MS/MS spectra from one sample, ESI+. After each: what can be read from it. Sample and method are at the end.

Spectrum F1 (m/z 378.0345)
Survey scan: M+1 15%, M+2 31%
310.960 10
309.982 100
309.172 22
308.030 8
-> Reads as inorganic or metal-containing ion. A better scan would help confirm this. It comes off at 8.6 min. CE 35.

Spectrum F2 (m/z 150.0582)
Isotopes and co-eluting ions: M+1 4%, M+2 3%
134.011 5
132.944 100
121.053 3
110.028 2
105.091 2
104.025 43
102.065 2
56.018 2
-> Composition C5H12NO2S+; not identified further. A better scan would help confirm this. Some main peaks are unassigned, so the spectrum may be mixed. It comes off at 8.7 min. CE 35.

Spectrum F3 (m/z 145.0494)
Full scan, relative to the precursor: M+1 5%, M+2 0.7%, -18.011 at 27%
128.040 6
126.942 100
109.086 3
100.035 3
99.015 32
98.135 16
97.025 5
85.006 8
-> Best ion formula, uncertain: C6H9O4+. A better scan would help confirm this. Some main peaks are unassigned, so the spectrum may be mixed. It comes off at 8.5 min. CE 35.

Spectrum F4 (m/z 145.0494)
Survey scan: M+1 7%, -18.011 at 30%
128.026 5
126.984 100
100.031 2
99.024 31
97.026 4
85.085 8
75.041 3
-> Best ion formula, uncertain: C6H9O4+. A better scan would help confirm this. Some main peaks are unassigned, so the spectrum may be mixed. It comes off at 8.6 min. CE 35.

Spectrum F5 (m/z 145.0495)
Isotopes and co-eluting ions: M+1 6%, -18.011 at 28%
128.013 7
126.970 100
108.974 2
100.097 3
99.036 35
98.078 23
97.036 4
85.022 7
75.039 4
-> Composition C6H9O4+; not identified further. A better scan would help confirm this. Some main peaks are unassigned, so the spectrum may be mixed. It comes off at 8.4 min. CE 35.

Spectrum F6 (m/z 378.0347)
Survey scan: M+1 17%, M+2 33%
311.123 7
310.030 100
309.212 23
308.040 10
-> Reads as inorganic or metal-containing ion. A better scan would help confirm this. It comes off at 8.4 min. CE 35.

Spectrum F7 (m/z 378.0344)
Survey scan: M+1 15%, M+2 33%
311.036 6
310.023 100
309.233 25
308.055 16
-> Reads as inorganic or metal-containing ion. A better scan would help confirm this. It comes off at 8.7 min. CE 35.

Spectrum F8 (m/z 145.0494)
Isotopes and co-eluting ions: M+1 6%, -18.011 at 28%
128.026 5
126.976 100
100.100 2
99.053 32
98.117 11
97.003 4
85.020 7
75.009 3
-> Best ion formula, uncertain: C6H9O4+. A better scan would help confirm this. Some main peaks are unassigned, so the spectrum may be mixed. It comes off at 8.7 min. CE 35.

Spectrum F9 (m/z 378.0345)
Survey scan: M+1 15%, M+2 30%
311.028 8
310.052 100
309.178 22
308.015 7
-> Reads as inorganic or metal-containing ion. A better scan would help confirm this. It comes off at 8.5 min. CE 35.

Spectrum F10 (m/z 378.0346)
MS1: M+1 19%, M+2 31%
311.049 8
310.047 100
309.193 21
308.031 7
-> Reads as inorganic or metal-containing ion. A better scan would help confirm this. It comes off at 8.4 min. CE 35.

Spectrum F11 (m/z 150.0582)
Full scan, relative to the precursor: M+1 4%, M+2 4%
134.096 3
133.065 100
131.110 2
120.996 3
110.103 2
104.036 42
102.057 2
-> Composition C5H12NO2S+; not identified further. A better scan would help confirm this. Some main peaks are unassigned, so the spectrum may be mixed. It comes off at 8.7 min. CE 35.

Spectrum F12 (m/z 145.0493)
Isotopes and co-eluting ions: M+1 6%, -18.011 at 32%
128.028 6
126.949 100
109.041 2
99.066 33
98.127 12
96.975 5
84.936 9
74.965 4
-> Best ion formula, uncertain: C6H9O4+. A better scan would help confirm this. Some main peaks are unassigned, so the spectrum may be mixed. It comes off at 8.6 min. CE 35.

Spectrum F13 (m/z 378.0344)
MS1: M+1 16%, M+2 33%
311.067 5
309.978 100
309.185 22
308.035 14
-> Reads as inorganic or metal-containing ion. It comes off at 8.7 min. CE 35.

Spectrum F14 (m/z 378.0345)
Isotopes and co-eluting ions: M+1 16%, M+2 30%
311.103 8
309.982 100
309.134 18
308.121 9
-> Reads as inorganic or metal-containing ion. A better scan would help confirm this. It comes off at 8.6 min. CE 35.

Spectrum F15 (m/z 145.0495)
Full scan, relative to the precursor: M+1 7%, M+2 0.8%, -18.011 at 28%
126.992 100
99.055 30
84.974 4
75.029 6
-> Best ion formula, uncertain: C6H9O4+. Some main peaks are unassigned, so the spectrum may be mixed. It comes off at 8.4 min. CE 35.

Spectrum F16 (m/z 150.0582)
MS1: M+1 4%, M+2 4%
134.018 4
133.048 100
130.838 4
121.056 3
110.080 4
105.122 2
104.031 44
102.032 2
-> Composition C5H12NO2S+; not identified further. A better scan would help confirm this. Some main peaks are unassigned, so the spectrum may be mixed. It comes off at 8.6 min. CE 35.

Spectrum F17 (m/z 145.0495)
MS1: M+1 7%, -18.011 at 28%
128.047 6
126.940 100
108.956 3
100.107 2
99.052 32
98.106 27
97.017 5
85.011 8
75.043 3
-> Composition C6H9O4+; not identified further. A better scan would help confirm this. Some main peaks are unassigned, so the spectrum may be mixed. It comes off at 8.3 min. CE 35.

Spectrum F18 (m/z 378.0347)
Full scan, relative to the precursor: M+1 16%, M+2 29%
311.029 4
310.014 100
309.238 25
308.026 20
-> Reads as inorganic or metal-containing ion. A better scan would help confirm this. It comes off at 8.3 min. CE 35.

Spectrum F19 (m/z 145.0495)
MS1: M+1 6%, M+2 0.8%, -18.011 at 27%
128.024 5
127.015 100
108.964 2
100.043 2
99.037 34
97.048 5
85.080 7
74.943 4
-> Composition C6H9O4+; not identified further. A better scan would help confirm this. Some main peaks are unassigned, so the spectrum may be mixed. It comes off at 8.3 min. CE 35.

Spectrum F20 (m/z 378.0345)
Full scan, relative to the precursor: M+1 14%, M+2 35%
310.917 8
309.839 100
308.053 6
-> Reads as inorganic or metal-containing ion. A better scan would help confirm this. It comes off at 8.5 min. CE 35.

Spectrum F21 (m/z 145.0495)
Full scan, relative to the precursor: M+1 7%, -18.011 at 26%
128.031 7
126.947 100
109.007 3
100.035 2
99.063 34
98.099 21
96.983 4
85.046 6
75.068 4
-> Composition C6H9O4+; not identified further. Some main peaks are unassigned, so the spectrum may be mixed. It comes off at 8.5 min. CE 35.

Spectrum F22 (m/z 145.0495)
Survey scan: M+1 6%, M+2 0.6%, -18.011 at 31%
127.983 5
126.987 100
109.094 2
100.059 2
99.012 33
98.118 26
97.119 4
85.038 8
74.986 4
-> Best ion formula, uncertain: C6H9O4+. Some main peaks are unassigned, so the spectrum may be mixed. It comes off at 8.4 min. CE 35.

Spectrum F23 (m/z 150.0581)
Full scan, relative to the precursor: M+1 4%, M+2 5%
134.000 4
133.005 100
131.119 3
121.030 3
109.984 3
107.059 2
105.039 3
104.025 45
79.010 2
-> Composition C5H12NO2S+; not identified further. A better scan would help confirm this. Some main peaks are unassigned, so the spectrum may be mixed. It comes off at 8.6 min. CE 35.

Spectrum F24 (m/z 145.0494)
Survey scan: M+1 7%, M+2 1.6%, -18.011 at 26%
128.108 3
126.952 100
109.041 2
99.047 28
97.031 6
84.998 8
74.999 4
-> Best ion formula, uncertain: C6H9O4+. Some main peaks are unassigned, so the spectrum may be mixed. It comes off at 8.6 min. CE 35.

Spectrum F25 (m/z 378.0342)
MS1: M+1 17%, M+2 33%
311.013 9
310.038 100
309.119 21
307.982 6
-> Reads as inorganic or metal-containing ion. A better scan would help confirm this. It comes off at 8.6 min. CE 35.

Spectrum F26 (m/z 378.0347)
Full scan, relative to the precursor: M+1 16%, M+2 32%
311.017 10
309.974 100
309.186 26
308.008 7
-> Reads as inorganic or metal-containing ion. A better scan would help confirm this. It comes off at 8.5 min. CE 35.

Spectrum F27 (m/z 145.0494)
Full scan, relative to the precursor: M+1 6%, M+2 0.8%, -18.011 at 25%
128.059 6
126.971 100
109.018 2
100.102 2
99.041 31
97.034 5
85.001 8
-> Best ion formula, uncertain: C6H9O4+. Some main peaks are unassigned, so the spectrum may be mixed. It comes off at 8.6 min. CE 35.

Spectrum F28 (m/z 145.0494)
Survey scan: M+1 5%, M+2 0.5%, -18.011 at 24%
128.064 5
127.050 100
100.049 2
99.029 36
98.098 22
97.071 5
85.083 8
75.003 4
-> Best ion formula, uncertain: C6H9O4+. A better scan would help confirm this. Some main peaks are unassigned, so the spectrum may be mixed. It comes off at 8.5 min. CE 35.

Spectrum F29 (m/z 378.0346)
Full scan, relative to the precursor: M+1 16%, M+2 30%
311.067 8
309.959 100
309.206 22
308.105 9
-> Reads as inorganic or metal-containing ion. A better scan would help confirm this. It comes off at 8.4 min. CE 35.

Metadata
Listed for the study as a whole: Jatropha curcas, blank sample
Instrument: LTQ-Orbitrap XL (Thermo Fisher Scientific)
Sample metadata: dev stage: stage 2; isolate: KDRI2022_SE15_JC0002; organism: Jatropha curcas
Project: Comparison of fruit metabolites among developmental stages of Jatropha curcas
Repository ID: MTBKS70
